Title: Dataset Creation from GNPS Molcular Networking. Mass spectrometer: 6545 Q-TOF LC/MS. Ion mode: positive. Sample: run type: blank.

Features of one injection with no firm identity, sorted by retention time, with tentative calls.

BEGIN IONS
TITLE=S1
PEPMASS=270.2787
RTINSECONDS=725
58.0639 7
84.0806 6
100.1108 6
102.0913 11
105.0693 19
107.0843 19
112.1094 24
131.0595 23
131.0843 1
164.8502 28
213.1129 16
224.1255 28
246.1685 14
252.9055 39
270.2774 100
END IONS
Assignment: Best ion formula, uncertain: C17H36NO+. A better scan would help confirm this. Some main peaks are unassigned, so the spectrum may be mixed.

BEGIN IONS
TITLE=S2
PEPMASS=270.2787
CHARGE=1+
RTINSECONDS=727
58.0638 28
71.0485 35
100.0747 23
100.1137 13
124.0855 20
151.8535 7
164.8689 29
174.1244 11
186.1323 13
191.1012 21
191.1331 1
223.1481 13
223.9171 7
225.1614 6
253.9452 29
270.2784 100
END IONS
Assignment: Best ion formula, uncertain: C17H36NO+.

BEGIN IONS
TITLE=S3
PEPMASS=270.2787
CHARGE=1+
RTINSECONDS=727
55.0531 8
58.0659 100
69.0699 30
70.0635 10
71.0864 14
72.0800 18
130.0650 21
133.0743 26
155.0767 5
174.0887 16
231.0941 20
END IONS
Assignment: Best ion formula, uncertain: C17H36NO+.
Annotated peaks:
- m/z 58.0659 C3H8N+
- m/z 69.0699 C5H9+
- m/z 71.0864 C5H11+
- m/z 72.0800 C4H10N+

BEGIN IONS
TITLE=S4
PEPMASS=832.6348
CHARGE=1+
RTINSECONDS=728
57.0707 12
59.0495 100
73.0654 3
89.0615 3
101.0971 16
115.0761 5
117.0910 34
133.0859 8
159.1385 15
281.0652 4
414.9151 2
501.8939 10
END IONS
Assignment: Small ions: 159.1385 C9H19O2+, 115.0761 C6H11O2+, 59.0495 C3H7O+, 57.0707 C4H9+.

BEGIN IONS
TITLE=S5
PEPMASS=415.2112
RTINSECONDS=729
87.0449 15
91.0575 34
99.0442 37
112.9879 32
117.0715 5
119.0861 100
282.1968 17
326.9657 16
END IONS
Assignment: Best ion formula, uncertain: C24H31O6+.
Chance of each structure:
- Schizandrin, COc1cc2c(c(OC)c1OC)-c1c(cc(OC)c(OC)c1OC)CC(C)(O)C(C)C2 as [M+H-H2O]+ 0.29
- Dimethyldibenzylidene sorbitol, Cc1ccc(C2OC3COC(c4ccc(C)c(C)c4)OC3C(C(O)CO)O2)cc1C as [M+H]+ 0.10
- CCc1ccc(C2OC3COC(c4ccc(CC)cc4)OC3C(C(O)CO)O2)cc1 as [M+H]+ 0.04
- none of these 0.57
Annotated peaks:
- m/z 87.0449 C4H7O2+
- m/z 99.0442 C5H7O2+
- m/z 119.0861 C9H11+
- m/z 282.1968 C20H26O+•

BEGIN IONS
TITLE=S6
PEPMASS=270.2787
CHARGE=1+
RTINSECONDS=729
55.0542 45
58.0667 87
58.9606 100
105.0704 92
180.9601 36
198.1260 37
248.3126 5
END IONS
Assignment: Best ion formula, uncertain: C17H36NO+. A better scan would help confirm this. Some main peaks are unassigned, so the spectrum may be mixed.

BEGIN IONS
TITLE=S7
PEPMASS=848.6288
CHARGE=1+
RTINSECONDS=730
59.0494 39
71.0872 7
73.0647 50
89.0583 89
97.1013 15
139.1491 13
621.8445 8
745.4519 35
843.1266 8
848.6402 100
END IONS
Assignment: Best ion formula, uncertain: C42H90NO15+. A better scan would help confirm this.

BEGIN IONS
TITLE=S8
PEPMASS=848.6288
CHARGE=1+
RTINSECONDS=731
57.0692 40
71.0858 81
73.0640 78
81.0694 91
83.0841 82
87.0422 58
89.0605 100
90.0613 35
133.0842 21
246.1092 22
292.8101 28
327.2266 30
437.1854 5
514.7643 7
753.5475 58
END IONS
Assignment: Likely CCCCCCCCCCCCCCOCCOCCOCCOCCOCCOCCOCCOCCOCCOCCOCCOCCOCCOCCO or a close isomer (C42H86O15, [M+NH4]+).
Chance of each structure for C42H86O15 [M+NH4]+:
- CCCCCCCCCCCCCCOCCOCCOCCOCCOCCOCCOCCOCCOCCOCCOCCOCCOCCOCCO 0.72
- none of these 0.28
Annotated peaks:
- m/z 57.0692 C4H9+
- m/z 71.0858 C5H11+
- m/z 73.0640 C4H9O+
- m/z 81.0694 C6H9+
- m/z 89.0605 C4H9O2+
- m/z 437.1854 C15H33O14+

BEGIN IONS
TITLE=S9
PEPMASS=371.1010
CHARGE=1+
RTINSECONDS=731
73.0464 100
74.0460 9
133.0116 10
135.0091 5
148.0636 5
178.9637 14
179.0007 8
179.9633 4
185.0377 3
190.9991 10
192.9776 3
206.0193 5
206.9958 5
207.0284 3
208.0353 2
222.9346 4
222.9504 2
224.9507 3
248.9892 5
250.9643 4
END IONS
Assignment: Reads as siloxane background ion.

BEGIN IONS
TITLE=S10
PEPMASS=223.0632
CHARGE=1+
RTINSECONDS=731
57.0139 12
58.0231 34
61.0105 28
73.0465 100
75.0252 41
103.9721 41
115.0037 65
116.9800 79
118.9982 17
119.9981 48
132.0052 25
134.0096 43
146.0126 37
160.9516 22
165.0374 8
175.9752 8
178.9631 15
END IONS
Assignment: Best ion formula, uncertain: C9H19S3+. Some main peaks are unassigned, so the spectrum may be mixed.

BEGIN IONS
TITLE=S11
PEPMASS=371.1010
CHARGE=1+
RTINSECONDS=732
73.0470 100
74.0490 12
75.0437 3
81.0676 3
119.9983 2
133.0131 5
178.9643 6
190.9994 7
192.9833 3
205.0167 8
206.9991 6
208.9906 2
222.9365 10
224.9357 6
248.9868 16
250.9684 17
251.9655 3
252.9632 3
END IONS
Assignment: Reads as siloxane background ion.

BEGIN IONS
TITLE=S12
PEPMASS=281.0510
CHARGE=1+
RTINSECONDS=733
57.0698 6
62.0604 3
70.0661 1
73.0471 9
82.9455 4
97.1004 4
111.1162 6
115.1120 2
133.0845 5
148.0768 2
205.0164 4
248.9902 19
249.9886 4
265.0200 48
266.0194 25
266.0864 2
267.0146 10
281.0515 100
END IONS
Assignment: Reads as siloxane background ion. A better scan would help confirm this.

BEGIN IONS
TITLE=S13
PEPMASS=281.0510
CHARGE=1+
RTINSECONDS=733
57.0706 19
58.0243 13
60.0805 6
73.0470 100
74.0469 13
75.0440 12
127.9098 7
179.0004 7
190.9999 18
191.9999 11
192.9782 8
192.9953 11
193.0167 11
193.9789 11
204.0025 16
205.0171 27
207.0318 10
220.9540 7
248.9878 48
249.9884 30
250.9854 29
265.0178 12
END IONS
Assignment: Reads as siloxane background ion.

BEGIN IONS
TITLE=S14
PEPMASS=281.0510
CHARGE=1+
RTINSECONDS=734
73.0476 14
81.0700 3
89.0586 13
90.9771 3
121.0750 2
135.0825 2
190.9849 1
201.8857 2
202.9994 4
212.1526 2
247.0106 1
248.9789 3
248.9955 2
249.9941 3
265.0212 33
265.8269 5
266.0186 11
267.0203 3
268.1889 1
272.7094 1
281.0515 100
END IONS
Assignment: Reads as siloxane background ion. A better scan would help confirm this.

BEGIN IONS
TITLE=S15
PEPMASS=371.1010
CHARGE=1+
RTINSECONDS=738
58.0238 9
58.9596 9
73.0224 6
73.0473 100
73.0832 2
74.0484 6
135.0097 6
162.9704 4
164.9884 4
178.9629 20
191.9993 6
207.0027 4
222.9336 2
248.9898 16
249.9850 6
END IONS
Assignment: Reads as siloxane background ion.

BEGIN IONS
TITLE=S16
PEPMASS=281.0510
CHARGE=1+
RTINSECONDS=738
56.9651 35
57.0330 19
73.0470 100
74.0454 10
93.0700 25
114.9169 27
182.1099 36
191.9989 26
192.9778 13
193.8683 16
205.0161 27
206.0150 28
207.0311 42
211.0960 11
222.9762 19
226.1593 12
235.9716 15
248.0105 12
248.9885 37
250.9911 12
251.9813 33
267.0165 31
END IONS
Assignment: Reads as siloxane background ion. A better scan would help confirm this.

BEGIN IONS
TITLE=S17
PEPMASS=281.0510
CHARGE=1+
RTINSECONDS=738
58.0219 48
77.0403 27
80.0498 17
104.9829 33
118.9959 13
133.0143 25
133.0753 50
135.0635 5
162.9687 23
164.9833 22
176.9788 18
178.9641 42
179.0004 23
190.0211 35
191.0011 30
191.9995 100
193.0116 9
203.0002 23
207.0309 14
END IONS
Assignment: Reads as siloxane background ion. A better scan would help confirm this.

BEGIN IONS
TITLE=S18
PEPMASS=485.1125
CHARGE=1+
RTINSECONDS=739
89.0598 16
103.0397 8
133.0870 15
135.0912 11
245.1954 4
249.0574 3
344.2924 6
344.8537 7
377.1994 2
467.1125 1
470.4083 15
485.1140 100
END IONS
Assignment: Small ions: 135.0912 C8H11N2+, 103.0397 C4H7O3+, 89.0598 C4H9O2+. Commonly read as 89.0598 (polyethylene glycol unit), though other structures fit.

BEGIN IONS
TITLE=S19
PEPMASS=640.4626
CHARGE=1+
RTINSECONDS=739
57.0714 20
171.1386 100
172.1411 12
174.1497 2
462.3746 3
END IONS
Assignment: Ion C32H66NO11+, likely [M+NH4]+ of C32H62O11; structure open.
Chance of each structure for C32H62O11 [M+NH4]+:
- CCCCC(CC)C(=O)OCCOCCOCCOCCOCCOCCOCCOCCOC(=O)C(CC)CCCC 0.31
- CCCCCCCC(=O)OCCOCCOCCOCCOCCOCCOCCOCCOC(=O)CCCCCCC 0.05
- CCCCCCCC(=O)OCCOCCOCCOCCOCCOCCOCCOCCOC(=O)C(CC)CCCC 0.04
- none of these 0.60
Annotated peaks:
- m/z 171.1386 C10H19O2+

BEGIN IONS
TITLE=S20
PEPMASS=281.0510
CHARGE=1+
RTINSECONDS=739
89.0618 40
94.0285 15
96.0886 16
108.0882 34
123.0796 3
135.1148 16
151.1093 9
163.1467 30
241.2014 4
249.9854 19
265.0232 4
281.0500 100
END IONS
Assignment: Reads as siloxane background ion. A better scan would help confirm this.

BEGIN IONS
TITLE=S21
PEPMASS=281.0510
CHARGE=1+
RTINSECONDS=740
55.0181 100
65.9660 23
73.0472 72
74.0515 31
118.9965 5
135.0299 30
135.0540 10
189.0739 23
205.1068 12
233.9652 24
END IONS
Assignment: Reads as siloxane background ion. A better scan would help confirm this.

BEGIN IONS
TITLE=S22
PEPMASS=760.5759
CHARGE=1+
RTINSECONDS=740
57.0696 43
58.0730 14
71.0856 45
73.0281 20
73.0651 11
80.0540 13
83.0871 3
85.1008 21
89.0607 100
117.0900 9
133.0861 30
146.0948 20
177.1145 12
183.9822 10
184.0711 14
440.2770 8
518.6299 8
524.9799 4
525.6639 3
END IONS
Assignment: Ion C38H82NO13+, likely [M+NH4]+ of C38H78O13; structure open. A better scan would help confirm this.
Chance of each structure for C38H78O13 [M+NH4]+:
- CCCCCCCCCCCCCCOCCOCCOCCOCCOCCOCCOCCOCCOCCOCCOCCOCCO 0.28
- none of these 0.72
Annotated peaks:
- m/z 57.0696 C4H9+
- m/z 71.0856 C5H11+
- m/z 73.0281 C3H5O2+
- m/z 73.0651 C4H9O+
- m/z 85.1008 C6H13+
- m/z 117.0900 C6H13O2+
- m/z 133.0861 C6H13O3+
- m/z 177.1145 C11H15NO+•
